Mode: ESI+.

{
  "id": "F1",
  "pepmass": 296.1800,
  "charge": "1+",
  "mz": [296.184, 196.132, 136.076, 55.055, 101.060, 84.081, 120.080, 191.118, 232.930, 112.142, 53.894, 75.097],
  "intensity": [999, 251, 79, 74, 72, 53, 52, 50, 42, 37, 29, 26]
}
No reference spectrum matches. No confident formula. Fragments with one fitting formula: 136.076 C8H10NO+, 101.060 C5H9O2+, 55.055 C4H7+. It comes off at 1.4 min.

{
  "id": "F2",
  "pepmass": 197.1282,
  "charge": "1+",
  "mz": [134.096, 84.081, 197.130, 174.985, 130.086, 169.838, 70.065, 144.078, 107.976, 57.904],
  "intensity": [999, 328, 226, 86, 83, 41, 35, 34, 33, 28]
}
Peaks explained: 134.096 C9H12N+, 84.081 C5H10N+. [M+H]+ of C10H16N2O2, probably alpha-Amino-1H-pyrrole-1-hexanoic acid, NC(CCCCn1cccc1)C(=O)O. Class: Carboxylic acids and derivatives. It comes off at 1.4 min.
Chance of each structure for C10H16N2O2 [M+H]+: alpha-Amino-1H-pyrrole-1-hexanoic acid, NC(CCCCn1cccc1)C(=O)O: 0.71; something else: 0.29

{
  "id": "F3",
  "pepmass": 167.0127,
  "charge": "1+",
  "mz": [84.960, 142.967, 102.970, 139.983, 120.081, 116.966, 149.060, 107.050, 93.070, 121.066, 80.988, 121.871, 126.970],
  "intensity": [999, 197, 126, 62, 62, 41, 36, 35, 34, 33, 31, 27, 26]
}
Likely calcium adduct ion: CaC5H7N2O2+. It comes off at 1.4 min.

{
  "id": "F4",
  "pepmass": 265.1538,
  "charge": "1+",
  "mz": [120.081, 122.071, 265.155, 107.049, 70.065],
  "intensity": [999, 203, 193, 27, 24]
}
Likely Phenylalanylvaline, CC(C)C(NC(=O)C(N)Cc1ccccc1)C(=O)O or a close isomer (C14H20N2O3, [M+H]+). This scan alone may not settle the call. It comes off at 1.5 min.
Chance of each structure for C14H20N2O3 [M+H]+: Phenylalanylvaline, CC(C)C(NC(=O)C(N)Cc1ccccc1)C(=O)O: 0.73; something else: 0.27

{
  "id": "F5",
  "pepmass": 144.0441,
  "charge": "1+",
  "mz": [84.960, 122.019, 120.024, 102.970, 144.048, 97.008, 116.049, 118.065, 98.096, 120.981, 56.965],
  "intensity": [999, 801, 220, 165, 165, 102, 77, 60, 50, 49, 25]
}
Ion formula probably C9H6NO+. This scan alone may not settle the call. Much of the strong signal is not assigned to this ion. It comes off at 1.5 min.

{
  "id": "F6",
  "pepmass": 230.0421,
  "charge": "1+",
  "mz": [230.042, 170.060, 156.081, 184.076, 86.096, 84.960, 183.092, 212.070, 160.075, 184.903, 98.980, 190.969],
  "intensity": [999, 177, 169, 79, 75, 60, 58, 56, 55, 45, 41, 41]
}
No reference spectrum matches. No confident formula. It comes off at 1.5 min.

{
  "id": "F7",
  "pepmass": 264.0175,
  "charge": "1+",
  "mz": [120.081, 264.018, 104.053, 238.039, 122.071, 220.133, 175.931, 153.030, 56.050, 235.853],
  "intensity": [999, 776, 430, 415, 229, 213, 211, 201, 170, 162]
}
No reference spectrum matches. No confident formula. Fragments with one fitting formula: 56.050 C3H6N+. It comes off at 1.5 min.

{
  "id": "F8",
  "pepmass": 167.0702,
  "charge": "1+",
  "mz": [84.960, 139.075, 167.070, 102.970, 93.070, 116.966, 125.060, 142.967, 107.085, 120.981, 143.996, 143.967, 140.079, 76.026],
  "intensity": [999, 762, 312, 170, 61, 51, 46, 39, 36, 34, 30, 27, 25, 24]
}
Assigned ions: 139.075 C8H11O2+, 93.070 C7H9+. Ion formula probably C9H11O3+. Much of the strong signal is not assigned to this ion. It comes off at 1.5 min.

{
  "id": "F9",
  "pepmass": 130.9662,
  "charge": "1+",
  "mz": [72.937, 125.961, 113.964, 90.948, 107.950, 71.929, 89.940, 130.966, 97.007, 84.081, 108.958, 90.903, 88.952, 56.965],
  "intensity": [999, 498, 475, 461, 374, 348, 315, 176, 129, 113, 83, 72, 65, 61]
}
Likely inorganic or metal-containing ion. It comes off at 1.6 min.

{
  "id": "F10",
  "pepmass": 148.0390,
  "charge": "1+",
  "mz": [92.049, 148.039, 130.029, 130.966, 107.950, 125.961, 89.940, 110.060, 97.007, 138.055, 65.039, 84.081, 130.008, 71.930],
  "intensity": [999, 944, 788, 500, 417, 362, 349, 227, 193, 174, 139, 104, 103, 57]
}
Fragments: 92.049 C6H6N+, 65.039 C5H5+. Ion formula C8H6NO2+; adduct and structure open. It comes off at 1.6 min.

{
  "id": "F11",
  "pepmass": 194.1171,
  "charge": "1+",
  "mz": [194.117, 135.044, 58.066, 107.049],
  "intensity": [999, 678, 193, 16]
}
Main product ions: 135.044 C8H7O2+, 58.066 C3H8N+. Ion C11H16NO2+, likely [M]+ of C11H16NO2; structure open. It comes off at 1.6 min.
Chance of each structure for C11H16NO2 [M]+: (4-carboxyphenyl)methyl-trimethylazanium, C[N+](C)(C)Cc1ccc(C(=O)O)cc1: 0.50; (3-carboxyphenyl)methyl-trimethylazanium, C[N+](C)(C)Cc1cccc(C(=O)O)c1: 0.06; something else: 0.44

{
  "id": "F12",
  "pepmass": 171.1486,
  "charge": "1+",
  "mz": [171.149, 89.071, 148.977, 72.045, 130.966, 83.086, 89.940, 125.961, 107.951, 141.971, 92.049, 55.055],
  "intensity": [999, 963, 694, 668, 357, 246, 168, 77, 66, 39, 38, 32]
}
Peaks explained: 89.071 C3H9N2O+, 72.045 C3H6NO+. Tentatively 3-Cyclohexyl-1,1-dimethylurea, CN(C)C(=O)NC1CCCCC1 (C9H18N2O, [M+H]+). It comes off at 1.7 min.
Chance of each structure for C9H18N2O [M+H]+: 3-Cyclohexyl-1,1-dimethylurea, CN(C)C(=O)NC1CCCCC1: 0.60; something else: 0.40

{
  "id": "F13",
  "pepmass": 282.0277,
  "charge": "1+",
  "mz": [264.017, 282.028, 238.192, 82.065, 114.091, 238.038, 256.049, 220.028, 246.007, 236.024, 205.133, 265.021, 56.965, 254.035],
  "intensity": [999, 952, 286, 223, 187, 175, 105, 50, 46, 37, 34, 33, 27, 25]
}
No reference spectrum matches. Ranked ion formulas (unconfirmed): C8H12NO8S+ (51% of fragment height). Top candidate: [M+H]+ of C8H11NO8S. If C8H12NO8S+: peaks explained: 264.017 C8H10NO7S+, 114.091 C6H12NO+, 82.065 C5H8N+. Losses from the precursor: H2O to 264.017, CO2 to 238.038. It comes off at 1.7 min.

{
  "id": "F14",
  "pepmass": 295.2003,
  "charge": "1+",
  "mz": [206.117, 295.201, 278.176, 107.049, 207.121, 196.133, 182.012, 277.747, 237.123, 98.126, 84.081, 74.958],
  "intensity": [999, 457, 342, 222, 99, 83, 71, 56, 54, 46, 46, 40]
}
Ion formula C16H27N2O3+; adduct and structure open. This scan alone may not settle the call. It comes off at 1.7 min.

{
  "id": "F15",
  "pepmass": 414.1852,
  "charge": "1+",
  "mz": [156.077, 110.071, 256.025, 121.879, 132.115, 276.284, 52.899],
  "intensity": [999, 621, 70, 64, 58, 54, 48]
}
Ion formula probably C18H28N3O8+. This scan alone may not settle the call. It comes off at 1.7 min.
Chance of each structure for C18H27N3O8 [M+H]+: CC(C)OC(=O)CC(O)(CC(=O)NC(Cc1cnc[nH]1)C(=O)O)C(=O)OC(C)C (in silico): 0.09; CC(C)OC(=O)CC(O)(CC(=O)OC(C)C)C(=O)NC(Cc1cnc[nH]1)C(=O)O (in silico): 0.04; something else: 0.87

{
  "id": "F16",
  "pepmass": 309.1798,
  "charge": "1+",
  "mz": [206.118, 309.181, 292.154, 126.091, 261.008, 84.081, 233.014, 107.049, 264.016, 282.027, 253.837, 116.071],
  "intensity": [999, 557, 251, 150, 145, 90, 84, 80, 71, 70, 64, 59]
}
Ion formula C16H25N2O4+; adduct and structure open. This scan alone may not settle the call. It comes off at 1.7 min.
Chance of each structure for C16H24N2O4 [M+H]+: NCCCN(CCCC(=O)O)C(=O)CCc1ccc(O)cc1 (in silico): 0.12; something else: 0.88

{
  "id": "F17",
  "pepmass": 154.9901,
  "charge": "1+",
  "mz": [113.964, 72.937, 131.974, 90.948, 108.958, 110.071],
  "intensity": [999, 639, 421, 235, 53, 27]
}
Likely inorganic or metal-containing ion. It comes off at 1.8 min.

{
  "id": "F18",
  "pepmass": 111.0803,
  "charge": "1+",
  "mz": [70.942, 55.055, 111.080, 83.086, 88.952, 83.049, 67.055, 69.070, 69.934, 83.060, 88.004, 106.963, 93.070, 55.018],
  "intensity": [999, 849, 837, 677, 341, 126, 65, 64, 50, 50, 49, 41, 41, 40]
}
Fragments: 83.086 C6H11+, 55.055 C4H7+. Ion formula C7H11O+; adduct and structure open. It comes off at 1.8 min.

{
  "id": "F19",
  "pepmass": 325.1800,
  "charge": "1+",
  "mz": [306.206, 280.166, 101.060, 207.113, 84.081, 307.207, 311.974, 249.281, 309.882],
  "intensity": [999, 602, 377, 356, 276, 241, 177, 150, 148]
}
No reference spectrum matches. No confident formula. Fragments with one fitting formula: 101.060 C5H9O2+, 84.081 C5H10N+. It comes off at 1.8 min.

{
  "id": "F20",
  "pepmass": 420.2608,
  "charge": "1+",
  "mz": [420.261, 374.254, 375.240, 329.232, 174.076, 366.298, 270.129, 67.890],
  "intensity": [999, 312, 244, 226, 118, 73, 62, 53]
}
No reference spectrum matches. No confident formula. Losses from the precursor: CH3NO to 375.240. It comes off at 1.9 min.

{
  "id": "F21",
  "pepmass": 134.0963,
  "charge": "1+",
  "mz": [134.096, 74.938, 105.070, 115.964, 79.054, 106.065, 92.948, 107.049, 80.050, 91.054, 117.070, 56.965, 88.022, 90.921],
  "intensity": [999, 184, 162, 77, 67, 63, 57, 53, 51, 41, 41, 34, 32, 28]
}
Assigned ions: 105.070 C8H9+, 79.054 C6H7+. Ion formula C9H12N+; adduct and structure open. May be an in-source fragment. It comes off at 1.9 min.

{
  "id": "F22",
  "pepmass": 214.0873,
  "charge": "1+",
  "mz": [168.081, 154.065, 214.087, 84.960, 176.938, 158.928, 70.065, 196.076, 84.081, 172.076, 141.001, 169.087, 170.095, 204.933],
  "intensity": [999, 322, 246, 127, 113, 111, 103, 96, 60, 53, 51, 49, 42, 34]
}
Ion C13H12NO2+, likely [M+H]+ of C13H11NO2; structure open. It comes off at 1.9 min.

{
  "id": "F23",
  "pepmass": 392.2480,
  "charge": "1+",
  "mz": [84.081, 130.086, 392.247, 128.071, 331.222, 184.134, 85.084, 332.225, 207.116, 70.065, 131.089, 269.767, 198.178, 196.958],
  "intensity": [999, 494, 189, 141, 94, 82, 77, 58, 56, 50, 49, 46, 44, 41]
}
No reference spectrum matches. No confident formula. Fragments with one fitting formula: 130.086 C6H12NO2+, 128.071 C6H10NO2+, 84.081 C5H10N+. It comes off at 1.9 min.

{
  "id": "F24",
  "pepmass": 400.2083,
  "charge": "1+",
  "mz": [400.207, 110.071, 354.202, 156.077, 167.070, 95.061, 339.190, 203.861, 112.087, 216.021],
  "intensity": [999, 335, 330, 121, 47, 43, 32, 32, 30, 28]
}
Ion formula probably C18H30N3O7+. This scan alone may not settle the call. It comes off at 1.9 min.
Chance of each structure for C18H29N3O7 [M+H]+: O=C(CCCCCCCC(=O)OCC(O)CO)NC(Cc1cnc[nH]1)C(=O)O (in silico): 0.08; CCC(CO)(CO)COC(=O)CCCCC(=O)NC(Cc1cnc[nH]1)C(=O)O (in silico): 0.03; something else: 0.89

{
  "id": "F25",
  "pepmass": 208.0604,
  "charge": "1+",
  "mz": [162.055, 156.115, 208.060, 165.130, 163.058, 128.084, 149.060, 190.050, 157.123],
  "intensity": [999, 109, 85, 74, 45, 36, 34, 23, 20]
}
Ion C10H10NO4+, likely [M+H]+ of C10H9NO4; structure open. It comes off at 1.9 min.

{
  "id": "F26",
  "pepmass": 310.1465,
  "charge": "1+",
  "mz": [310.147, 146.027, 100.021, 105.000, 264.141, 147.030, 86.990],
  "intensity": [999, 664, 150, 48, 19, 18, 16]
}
Ion formula probably C16H24NO3S+. This scan alone may not settle the call. It comes off at 2.0 min.

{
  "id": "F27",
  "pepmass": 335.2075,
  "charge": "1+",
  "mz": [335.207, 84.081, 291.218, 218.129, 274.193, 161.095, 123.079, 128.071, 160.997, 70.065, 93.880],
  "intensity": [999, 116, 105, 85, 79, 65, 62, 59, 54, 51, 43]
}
Ion C17H27N4O3+, likely [M+H]+ of C17H26N4O3; structure open. This scan alone may not settle the call. It comes off at 2.0 min.

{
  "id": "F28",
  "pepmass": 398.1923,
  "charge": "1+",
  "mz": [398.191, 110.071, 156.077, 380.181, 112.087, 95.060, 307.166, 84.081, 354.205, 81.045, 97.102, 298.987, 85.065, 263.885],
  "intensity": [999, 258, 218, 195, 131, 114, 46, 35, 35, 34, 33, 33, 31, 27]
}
Ion C18H28N3O7+, likely [M+H]+ of C18H27N3O7; structure open. This scan alone may not settle the call. It comes off at 2.0 min.

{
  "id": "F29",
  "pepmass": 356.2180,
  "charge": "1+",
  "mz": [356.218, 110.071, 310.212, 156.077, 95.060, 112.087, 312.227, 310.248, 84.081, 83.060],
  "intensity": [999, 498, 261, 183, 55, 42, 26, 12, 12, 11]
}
Fragment formulas: 310.212 C16H28N3O3+, 156.077 C6H10N3O2+, 110.071 C5H8N3+, 95.060 C5H7N2+. Ion C17H30N3O5+, likely [M+H]+ of C17H29N3O5; structure open. Class: Carboxylic acids and derivatives. It comes off at 2.0 min.

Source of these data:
Species: Mus musculus
MS platform: Q Exactive
Study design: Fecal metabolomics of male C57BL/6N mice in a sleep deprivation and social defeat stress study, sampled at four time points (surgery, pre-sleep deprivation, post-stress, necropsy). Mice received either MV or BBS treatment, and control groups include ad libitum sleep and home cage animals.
Sample: method: C18 reverse phase, positive mode, Q Exactive; extract: methanol-water (1:1); strain: C57BL/6N; sleep: sleep deprivation; treatment: BBS (control); time: surgery; material: stool; latitude and longitude as deposited: 42.06 N, 87.67 W
Study: ONR Primary - Stool
